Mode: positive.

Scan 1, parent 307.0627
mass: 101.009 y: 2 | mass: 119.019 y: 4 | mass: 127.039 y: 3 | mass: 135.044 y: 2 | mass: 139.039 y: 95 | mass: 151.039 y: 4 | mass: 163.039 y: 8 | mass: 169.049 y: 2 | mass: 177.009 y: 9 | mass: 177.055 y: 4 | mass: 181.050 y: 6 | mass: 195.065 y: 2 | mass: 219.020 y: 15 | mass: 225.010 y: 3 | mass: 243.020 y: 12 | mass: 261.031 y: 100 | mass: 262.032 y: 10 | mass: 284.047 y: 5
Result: Probably not a sample metabolite as such: calcium adduct ion, CaC15H13N3O2+. Energy setting: 27.5.

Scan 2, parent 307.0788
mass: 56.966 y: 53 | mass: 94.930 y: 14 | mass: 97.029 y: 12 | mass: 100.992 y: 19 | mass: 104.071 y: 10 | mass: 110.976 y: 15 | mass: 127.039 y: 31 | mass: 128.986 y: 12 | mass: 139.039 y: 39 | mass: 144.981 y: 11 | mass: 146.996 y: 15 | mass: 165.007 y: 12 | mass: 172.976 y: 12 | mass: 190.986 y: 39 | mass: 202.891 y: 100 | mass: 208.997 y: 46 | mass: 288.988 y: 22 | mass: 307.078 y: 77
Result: Small ions: 139.039 C7H7O3+, 127.039 C6H7O3+, 104.071 C4H10NO2+, 97.029 C5H5O2+. Energy setting: 27.5.

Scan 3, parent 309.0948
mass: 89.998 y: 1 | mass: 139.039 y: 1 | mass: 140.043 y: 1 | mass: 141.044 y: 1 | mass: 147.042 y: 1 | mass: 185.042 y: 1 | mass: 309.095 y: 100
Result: Tentatively Salicin, OCc1ccccc1OC1OC(CO)C(O)C(O)C1O or a related isomer (C13H18O7, [M+Na]+). Energy setting: 27.5.
Annotated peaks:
139.039 C7H7O3+
147.042 C7H8NaO2+
185.042 C6H10NaO5+
309.095 C13H18NaO7+ precursor
Ranked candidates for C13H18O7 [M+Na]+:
Salicin, OCc1ccccc1OC1OC(CO)C(O)C(O)C1O, p=0.61
Guaiacol-beta-glucoside, COc1ccccc1OC1OC(CO)C(O)C(O)C1O, p=0.12
2-(hydroxymethyl)-6-(3-methoxyphenoxy)oxane-3,4,5-triol, COc1cccc(OC2OC(CO)C(O)C(O)C2O)c1, p=0.03
other, p=0.24

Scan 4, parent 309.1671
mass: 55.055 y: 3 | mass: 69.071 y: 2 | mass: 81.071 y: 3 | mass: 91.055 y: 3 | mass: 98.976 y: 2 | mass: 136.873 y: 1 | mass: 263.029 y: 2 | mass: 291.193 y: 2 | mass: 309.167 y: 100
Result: Best ion formula, uncertain: C15H26NaO5+. This spectrum alone may not be enough to confirm it. Energy setting: 27.5.
Annotated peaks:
55.055 C4H7+
69.071 C5H9+
81.071 C6H9+
91.055 C7H7+
309.167 C15H26NaO5+ precursor

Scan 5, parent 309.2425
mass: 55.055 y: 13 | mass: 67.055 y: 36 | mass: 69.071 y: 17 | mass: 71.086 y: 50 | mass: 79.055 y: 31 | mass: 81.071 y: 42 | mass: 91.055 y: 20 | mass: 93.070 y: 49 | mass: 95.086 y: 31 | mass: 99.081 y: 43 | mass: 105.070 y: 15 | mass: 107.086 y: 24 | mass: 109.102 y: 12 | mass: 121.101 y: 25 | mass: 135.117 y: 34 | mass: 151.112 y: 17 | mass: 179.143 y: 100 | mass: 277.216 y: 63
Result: Tentatively the lipid FA 18:3;O methyl ester (C19H32O3, [M+H]+). Energy setting: 27.5.
Annotated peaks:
55.055 C4H7+
67.055 C5H7+
69.071 C5H9+
71.086 C5H11+
79.055 C6H7+
81.071 C6H9+
91.055 C7H7+
93.070 C7H9+
95.086 C7H11+
99.081 C6H11O+
105.070 C8H9+
107.086 C8H11+
109.102 C8H13+
121.101 C9H13+
135.117 C10H15+
151.112 C10H15O+
179.143 C12H19O+
277.216 C18H29O2+ loss of CH4O

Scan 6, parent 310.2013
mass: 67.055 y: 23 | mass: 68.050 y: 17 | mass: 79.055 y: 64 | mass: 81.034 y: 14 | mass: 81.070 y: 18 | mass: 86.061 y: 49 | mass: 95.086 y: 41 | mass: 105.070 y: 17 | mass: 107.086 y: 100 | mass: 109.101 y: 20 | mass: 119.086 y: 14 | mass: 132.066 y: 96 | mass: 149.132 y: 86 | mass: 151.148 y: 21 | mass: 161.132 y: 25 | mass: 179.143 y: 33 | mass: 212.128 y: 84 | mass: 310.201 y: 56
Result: Likely formula C17H27NO4 ([M+H]+, ion C17H28NO4+). Energy setting: 27.5.
Annotated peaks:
67.055 C5H7+
68.050 C4H6N+
79.055 C6H7+
81.034 C5H5O+
81.070 C6H9+
86.061 C4H8NO+
95.086 C7H11+
105.070 C8H9+
107.086 C8H11+
109.101 C8H13+
119.086 C9H11+
132.066 C5H10NO3+
149.132 C11H17+
151.148 C11H19+
161.132 C12H17+
179.143 C12H19O+
212.128 C11H18NO3+ loss of C6H10O
310.201 C17H28NO4+ precursor

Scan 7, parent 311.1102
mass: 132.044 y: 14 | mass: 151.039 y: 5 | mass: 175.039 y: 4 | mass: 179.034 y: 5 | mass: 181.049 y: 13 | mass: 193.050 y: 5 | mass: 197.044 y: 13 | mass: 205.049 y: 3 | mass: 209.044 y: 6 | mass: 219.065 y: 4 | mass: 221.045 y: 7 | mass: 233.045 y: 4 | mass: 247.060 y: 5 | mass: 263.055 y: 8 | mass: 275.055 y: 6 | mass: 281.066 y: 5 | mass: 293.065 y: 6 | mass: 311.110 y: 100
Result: Not annotated. Energy setting: 27.5.

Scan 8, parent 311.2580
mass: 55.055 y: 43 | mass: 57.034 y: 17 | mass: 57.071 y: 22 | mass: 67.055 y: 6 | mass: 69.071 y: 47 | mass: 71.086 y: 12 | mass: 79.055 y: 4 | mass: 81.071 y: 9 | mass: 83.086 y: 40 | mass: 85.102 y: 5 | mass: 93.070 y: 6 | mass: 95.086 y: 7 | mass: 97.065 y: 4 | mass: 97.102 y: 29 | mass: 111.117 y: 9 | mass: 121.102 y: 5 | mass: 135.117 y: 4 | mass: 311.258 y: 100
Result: Tentatively the lipid MG 16:1 (C19H36O4, [M+H-H2O]+). Energy setting: 27.5.
Annotated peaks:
55.055 C4H7+
57.034 C3H5O+
57.071 C4H9+
67.055 C5H7+
69.071 C5H9+
71.086 C5H11+
79.055 C6H7+
81.071 C6H9+
83.086 C6H11+
85.102 C6H13+
93.070 C7H9+
95.086 C7H11+
97.065 C6H9O+
97.102 C7H13+
111.117 C8H15+
121.102 C9H13+
135.117 C10H15+
311.258 C19H35O3+ precursor

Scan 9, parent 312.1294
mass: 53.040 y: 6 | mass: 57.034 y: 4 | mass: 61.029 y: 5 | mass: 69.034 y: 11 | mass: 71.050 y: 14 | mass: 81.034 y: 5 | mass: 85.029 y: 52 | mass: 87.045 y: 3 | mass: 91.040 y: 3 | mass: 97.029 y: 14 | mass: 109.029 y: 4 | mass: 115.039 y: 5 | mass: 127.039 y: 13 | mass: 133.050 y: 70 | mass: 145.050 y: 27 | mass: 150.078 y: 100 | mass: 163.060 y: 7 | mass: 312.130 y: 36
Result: Likely formula C11H18O9 ([M+NH4]+, ion C11H22NO9+). Energy setting: 27.5.
Annotated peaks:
53.040 C4H5+
57.034 C3H5O+
61.029 C2H5O2+
69.034 C4H5O+
71.050 C4H7O+
81.034 C5H5O+
85.029 C4H5O2+
97.029 C5H5O2+
115.039 C5H7O3+
127.039 C6H7O3+
133.050 C5H9O4+
145.050 C6H9O4+
163.060 C6H11O5+
312.130 C11H22NO9+ precursor

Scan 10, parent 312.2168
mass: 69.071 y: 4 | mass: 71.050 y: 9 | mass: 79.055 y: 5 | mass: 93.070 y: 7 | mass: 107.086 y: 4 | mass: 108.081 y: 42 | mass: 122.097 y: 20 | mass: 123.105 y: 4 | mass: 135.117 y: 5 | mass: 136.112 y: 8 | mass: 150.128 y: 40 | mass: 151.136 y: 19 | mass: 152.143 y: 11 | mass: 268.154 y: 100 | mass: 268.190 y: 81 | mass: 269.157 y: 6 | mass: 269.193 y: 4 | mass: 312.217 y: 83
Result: Best ion formula, uncertain: C17H30NO4+. Energy setting: 27.5.
Annotated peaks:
69.071 C5H9+
71.050 C4H7O+
79.055 C6H7+
93.070 C7H9+
107.086 C8H11+
108.081 C7H10N+
122.097 C8H12N+
135.117 C10H15+
136.112 C9H14N+
150.128 C10H16N+
152.143 C10H18N+
268.154 C14H22NO4+ loss of C3H8
268.190 C15H26NO3+ loss of C2H4O
312.217 C17H30NO4+ precursor

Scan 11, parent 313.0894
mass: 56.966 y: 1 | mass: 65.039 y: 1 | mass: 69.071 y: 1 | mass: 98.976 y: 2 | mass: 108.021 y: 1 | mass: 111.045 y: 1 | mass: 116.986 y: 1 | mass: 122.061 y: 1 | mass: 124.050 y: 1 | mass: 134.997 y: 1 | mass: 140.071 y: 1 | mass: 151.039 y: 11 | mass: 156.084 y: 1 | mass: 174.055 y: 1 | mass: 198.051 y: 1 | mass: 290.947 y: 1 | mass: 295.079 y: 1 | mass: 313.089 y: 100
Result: Small ions: 140.071 C7H10NO2+, 122.061 C7H8NO+, 111.045 C6H7O2+. Energy setting: 27.5.

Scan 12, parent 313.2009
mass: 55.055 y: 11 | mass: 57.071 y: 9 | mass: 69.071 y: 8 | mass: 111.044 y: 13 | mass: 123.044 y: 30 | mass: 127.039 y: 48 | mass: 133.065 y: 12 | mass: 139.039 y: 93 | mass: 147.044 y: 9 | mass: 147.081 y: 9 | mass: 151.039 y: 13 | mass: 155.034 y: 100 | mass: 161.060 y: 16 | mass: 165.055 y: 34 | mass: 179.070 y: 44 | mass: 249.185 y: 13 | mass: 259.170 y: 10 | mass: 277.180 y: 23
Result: Likely formula C17H28O5 ([M+H]+, ion C17H29O5+). Energy setting: 27.5.
Annotated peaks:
55.055 C4H7+
57.071 C4H9+
69.071 C5H9+
111.044 C6H7O2+
123.044 C7H7O2+
127.039 C6H7O3+
133.065 C9H9O+
139.039 C7H7O3+
147.044 C9H7O2+
147.081 C10H11O+
151.039 C8H7O3+
155.034 C7H7O4+
161.060 C10H9O2+
165.055 C9H9O3+
249.185 C16H25O2+ loss of CH2O2 + H2O
259.170 C17H23O2+ loss of 3 H2O
277.180 C17H25O3+ loss of 2 H2O

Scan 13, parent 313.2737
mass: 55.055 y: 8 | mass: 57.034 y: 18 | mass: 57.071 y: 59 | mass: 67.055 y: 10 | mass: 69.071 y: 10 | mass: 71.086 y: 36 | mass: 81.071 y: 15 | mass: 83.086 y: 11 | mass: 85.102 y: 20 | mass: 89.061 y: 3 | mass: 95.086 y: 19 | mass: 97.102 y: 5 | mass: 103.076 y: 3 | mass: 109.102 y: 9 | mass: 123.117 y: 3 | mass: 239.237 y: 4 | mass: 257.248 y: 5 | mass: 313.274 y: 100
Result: Likely the lipid MG 16:0 (C19H38O4, [M+H-H2O]+). Energy setting: 27.5.
Annotated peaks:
55.055 C4H7+
57.034 C3H5O+
57.071 C4H9+
67.055 C5H7+
69.071 C5H9+
71.086 C5H11+
81.071 C6H9+
83.086 C6H11+
85.102 C6H13+
95.086 C7H11+
97.102 C7H13+
103.076 C5H11O2+
109.102 C8H13+
123.117 C9H15+
239.237 C16H31O+ loss of C3H6O2
257.248 C16H33O2+ loss of C3H4O
313.274 C19H37O3+ precursor

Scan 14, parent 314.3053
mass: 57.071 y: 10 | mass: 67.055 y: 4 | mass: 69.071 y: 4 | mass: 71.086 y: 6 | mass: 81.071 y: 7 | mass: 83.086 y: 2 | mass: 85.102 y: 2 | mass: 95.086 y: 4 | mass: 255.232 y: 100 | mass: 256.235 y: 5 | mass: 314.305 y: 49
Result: Tentatively trimethyl(2-tetradecanoyloxyethyl)azanium, CCCCCCCCCCCCCC(=O)OCC[N+](C)(C)C or a related isomer (C19H40NO2, [M]+). Likely class: Organonitrogen compounds. Energy setting: 27.5.
Annotated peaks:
57.071 C4H9+
71.086 C5H11+
81.071 C6H9+
95.086 C7H11+
255.232 C16H31O2+ loss of C3H9N
314.305 C19H40NO2+ precursor
Ranked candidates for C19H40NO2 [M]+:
trimethyl(2-tetradecanoyloxyethyl)azanium, CCCCCCCCCCCCCC(=O)OCC[N+](C)(C)C, p=0.54
other, p=0.46

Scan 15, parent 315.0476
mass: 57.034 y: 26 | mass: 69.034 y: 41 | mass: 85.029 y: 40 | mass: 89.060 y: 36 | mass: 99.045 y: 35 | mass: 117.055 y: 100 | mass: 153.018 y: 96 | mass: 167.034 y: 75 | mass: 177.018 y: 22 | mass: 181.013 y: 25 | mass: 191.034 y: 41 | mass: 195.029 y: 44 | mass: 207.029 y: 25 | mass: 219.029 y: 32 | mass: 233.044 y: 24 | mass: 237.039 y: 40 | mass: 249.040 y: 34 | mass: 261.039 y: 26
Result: Small ions: 117.055 C5H9O3+, 89.060 C4H9O2+. Energy setting: 27.5.

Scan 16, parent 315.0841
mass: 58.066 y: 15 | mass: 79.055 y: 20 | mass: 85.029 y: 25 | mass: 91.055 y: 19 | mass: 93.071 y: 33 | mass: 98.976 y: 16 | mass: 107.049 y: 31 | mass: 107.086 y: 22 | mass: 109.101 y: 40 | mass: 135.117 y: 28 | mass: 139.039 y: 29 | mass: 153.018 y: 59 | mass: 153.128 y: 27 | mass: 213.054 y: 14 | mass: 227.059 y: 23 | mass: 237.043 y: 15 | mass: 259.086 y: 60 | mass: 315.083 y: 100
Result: Small ions: 139.039 C7H7O3+, 109.101 C8H13+, 107.049 C7H7O+. Energy setting: 27.5.

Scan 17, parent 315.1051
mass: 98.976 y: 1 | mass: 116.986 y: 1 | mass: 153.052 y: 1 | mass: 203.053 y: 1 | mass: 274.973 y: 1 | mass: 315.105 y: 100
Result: Likely formula C12H20O8 ([M+Na]+, ion C12H20NaO8+). Energy setting: 27.5.
Annotated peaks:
153.052 C6H10NaO3+
203.053 C6H12NaO6+
315.105 C12H20NaO8+ precursor
Ranked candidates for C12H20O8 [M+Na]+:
Parasorboside, CC1CC(OC2OC(CO)C(O)C(O)C2O)CC(=O)O1, p=0.15
CC(=CCCOC1OC(CO)C(O)C(O)C1O)C(=O)O, p=0.10
CC(OC1OC(CO)C(O)C(O)C1O)C1CCC(=O)O1, p=0.05
other, p=0.70

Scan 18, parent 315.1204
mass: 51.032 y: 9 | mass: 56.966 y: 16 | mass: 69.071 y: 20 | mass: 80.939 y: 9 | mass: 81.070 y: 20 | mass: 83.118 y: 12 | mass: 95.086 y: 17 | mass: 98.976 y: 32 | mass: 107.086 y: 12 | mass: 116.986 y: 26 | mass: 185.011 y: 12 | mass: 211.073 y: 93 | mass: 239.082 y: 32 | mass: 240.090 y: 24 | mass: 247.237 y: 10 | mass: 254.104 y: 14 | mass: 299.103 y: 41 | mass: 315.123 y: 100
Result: Small ions: 107.086 C8H11+, 95.086 C7H11+, 81.070 C6H9+. Energy setting: 27.5.

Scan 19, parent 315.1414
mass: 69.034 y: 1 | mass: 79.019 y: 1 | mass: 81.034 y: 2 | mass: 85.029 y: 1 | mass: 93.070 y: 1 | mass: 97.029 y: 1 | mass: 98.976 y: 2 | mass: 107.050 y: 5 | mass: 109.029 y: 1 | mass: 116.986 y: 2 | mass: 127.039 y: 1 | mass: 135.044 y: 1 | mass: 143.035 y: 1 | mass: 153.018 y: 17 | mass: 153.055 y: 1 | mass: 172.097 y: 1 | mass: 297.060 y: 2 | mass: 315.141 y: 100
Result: Small ions: 172.097 C8H14NO3+, 109.029 C6H5O2+, 107.050 C7H7O+, 97.029 C5H5O2+, 85.029 C4H5O2+. Candidate ion formulas, none certain: C13H24NaO7+ 0.16. Energy setting: 27.5.

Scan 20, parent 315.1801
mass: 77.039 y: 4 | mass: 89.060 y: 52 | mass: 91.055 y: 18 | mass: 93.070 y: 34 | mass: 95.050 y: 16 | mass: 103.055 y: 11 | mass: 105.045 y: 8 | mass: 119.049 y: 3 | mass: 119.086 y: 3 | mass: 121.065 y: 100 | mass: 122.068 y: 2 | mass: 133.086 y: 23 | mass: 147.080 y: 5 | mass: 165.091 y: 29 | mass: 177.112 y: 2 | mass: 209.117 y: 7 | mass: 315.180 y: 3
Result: Likely 2-[2-[2-[2-(2-phenoxyethoxy)ethoxy]ethoxy]ethoxy]ethanol, OCCOCCOCCOCCOCCOc1ccccc1 (C16H26O6, [M+H]+). Likely class: Phenol ethers. Energy setting: 27.5.
Annotated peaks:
89.060 C4H9O2+ (*CCOCCO)
91.055 C7H7+
93.070 C7H9+
95.050 C6H7O+ (*Oc1ccccc1)
103.055 C8H7+
121.065 C8H9O+ (*CCOc1ccccc1)
133.086 C6H13O3+ (*CCOCCOCCO)
147.080 C10H11O+
165.091 C10H13O2+ (*CCOCCOc1ccccc1)
209.117 C12H17O3+ (*CCOCCOCCOc1ccccc1)
315.180 C16H27O6+ precursor
Ranked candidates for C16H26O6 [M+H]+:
2-[2-[2-[2-(2-phenoxyethoxy)ethoxy]ethoxy]ethoxy]ethanol, OCCOCCOCCOCCOCCOc1ccccc1, p=0.71
other, p=0.29

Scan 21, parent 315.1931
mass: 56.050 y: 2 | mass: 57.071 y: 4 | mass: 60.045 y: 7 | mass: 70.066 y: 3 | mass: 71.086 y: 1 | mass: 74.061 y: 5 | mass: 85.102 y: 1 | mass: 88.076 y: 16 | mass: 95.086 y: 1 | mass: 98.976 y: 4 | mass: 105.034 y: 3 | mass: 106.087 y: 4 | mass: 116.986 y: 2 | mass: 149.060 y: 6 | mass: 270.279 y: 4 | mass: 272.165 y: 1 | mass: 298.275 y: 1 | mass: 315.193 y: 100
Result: Small ions: 106.087 C4H12NO2+, 95.086 C7H11+. Energy setting: 27.5.

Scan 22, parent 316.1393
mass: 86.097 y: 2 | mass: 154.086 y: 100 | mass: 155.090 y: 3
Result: Likely formula C14H21NO7 ([M+H]+, ion C14H22NO7+). Energy setting: 27.5.
Annotated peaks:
154.086 C8H12NO2+

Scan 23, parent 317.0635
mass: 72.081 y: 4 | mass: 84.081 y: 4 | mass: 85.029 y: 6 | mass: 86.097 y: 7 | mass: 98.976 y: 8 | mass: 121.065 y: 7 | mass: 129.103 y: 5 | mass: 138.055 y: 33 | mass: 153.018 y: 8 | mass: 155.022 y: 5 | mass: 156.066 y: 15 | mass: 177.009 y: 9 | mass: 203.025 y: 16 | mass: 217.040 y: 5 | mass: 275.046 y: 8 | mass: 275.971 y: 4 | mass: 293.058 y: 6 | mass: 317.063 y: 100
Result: Small ions: 156.066 C7H10NO3+, 138.055 C7H8NO2+, 129.103 C6H13N2O+, 121.065 C8H9O+, 85.029 C4H5O2+. Energy setting: 27.5.

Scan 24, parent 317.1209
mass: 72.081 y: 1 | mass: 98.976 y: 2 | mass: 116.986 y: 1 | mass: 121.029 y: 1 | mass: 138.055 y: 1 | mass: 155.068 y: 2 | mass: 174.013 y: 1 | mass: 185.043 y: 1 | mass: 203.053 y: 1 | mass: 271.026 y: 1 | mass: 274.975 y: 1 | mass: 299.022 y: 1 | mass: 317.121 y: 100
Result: Precursor loses C6H10O5 to 155.068. Small ions: 138.055 C7H8NO2+, 72.081 C4H10N+. Energy setting: 27.5.

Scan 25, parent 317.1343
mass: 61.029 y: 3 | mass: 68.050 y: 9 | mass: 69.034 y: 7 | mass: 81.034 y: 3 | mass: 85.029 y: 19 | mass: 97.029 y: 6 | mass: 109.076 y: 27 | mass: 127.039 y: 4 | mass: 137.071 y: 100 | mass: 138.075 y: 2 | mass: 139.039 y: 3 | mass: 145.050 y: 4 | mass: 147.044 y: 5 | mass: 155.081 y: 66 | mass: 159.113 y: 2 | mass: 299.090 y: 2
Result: Likely formula C13H20N2O7 ([M+H]+, ion C13H21N2O7+). Energy setting: 27.5.
Annotated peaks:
68.050 C4H6N+
69.034 C4H5O+
85.029 C4H5O2+
97.029 C5H5O2+
109.076 C6H9N2+
127.039 C6H7O3+
137.071 C7H9N2O+
145.050 C6H9O4+
147.044 C9H7O2+
155.081 C7H11N2O2+

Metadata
Source given for the study: Ardisia japonica
MS platform: Q Exactive
Project: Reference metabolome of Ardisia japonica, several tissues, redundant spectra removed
